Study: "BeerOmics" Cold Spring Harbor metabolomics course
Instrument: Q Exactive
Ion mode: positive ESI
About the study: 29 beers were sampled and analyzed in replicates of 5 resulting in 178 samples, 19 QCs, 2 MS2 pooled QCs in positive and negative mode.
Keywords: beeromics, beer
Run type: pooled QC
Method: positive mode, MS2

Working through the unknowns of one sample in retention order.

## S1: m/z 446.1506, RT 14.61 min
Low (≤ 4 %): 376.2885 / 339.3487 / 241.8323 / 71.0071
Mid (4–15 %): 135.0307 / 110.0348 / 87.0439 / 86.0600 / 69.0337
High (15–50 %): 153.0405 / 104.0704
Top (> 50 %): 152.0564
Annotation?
Low-mass fragments fit 110.0348 C4H4N3O+, 104.0704 C4H10NO2+, 87.0439 C4H7O2+, 69.0337 C4H5O+. Ranked ion formulas (unconfirmed): C16H24N5O10+ (82% of fragment height). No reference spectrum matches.

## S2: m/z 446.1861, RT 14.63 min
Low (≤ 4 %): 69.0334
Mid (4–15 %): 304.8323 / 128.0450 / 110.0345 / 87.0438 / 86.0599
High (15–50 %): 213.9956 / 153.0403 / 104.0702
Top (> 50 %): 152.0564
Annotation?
Low-mass fragments fit 110.0345 C4H4N3O+, 104.0702 C4H10NO2+, 87.0438 C4H7O2+. No formula scored well. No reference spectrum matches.

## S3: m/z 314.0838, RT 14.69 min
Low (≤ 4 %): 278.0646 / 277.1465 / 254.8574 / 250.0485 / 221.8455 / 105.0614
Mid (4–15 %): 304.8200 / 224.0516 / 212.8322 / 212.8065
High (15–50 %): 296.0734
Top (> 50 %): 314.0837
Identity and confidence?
Losses from the precursor: H2O to 296.0734. Ranked ion formulas (unconfirmed): C11H17NNaO8+ (25% of fragment height); C9H20N3O5S2+ (39% of fragment height). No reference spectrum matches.
